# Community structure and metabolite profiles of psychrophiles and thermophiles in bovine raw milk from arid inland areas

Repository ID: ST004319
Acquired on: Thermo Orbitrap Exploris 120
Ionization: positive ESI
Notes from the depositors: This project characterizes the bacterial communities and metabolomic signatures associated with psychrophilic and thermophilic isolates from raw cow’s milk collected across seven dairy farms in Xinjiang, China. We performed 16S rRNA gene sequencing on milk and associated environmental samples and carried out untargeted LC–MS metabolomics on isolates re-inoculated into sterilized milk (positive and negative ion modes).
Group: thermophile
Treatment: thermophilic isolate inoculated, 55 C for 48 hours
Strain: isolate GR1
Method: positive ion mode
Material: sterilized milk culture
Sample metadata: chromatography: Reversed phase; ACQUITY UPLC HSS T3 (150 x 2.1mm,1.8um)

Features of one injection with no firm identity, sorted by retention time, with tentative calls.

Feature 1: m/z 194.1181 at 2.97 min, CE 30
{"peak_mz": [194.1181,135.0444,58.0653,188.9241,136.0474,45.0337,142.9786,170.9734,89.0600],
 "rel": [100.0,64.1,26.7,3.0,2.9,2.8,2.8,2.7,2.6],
 "label": ["C11H16NO2+ (precursor)","C8H7O2+","C3H8N+","","","C2H5O+","","",""]}
Call: Tentatively (4-carboxyphenyl)methyl-trimethylazanium, C[N+](C)(C)Cc1ccc(C(=O)O)cc1 (C11H16NO2, [M]+).
Structure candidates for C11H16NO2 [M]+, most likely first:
- (4-carboxyphenyl)methyl-trimethylazanium, C[N+](C)(C)Cc1ccc(C(=O)O)cc1: 0.56
- (3-carboxyphenyl)methyl-trimethylazanium, C[N+](C)(C)Cc1cccc(C(=O)O)c1: 0.06
- none of these: 0.38

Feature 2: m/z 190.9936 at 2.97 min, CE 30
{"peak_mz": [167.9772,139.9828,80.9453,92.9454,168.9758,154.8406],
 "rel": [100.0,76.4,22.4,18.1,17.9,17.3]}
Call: Likely inorganic or metal-containing ion. A better scan would help confirm this.

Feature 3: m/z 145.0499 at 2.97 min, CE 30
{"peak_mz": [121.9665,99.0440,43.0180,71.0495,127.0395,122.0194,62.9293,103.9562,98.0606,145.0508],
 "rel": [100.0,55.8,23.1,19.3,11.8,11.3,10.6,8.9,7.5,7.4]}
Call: Composition C6H9O4+; not identified further. Much of the strong signal is not assigned to this ion.

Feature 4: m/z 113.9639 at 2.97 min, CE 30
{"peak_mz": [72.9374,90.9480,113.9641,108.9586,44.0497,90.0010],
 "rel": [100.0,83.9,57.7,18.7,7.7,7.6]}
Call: Likely iron adduct ion: FeC2H4NO+.

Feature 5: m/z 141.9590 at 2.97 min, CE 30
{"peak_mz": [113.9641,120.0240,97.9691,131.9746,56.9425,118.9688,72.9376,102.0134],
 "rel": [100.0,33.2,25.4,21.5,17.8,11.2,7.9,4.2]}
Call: Likely inorganic or metal-containing ion.

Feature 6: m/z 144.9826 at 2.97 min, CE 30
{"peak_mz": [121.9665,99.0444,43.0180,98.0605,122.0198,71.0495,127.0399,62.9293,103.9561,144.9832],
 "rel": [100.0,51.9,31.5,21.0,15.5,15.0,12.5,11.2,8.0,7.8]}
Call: Likely inorganic or metal-containing ion. A better scan would help confirm this. The spectrum may be mixed.

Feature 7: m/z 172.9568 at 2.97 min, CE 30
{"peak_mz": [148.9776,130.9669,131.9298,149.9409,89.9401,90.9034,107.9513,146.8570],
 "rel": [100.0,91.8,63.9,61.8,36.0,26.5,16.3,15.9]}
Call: Likely inorganic or metal-containing ion. The spectrum may be mixed.

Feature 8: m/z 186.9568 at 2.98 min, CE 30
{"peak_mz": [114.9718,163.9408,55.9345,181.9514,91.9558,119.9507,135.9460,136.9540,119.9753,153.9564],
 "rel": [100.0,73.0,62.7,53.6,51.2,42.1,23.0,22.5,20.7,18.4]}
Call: Likely inorganic or metal-containing ion.
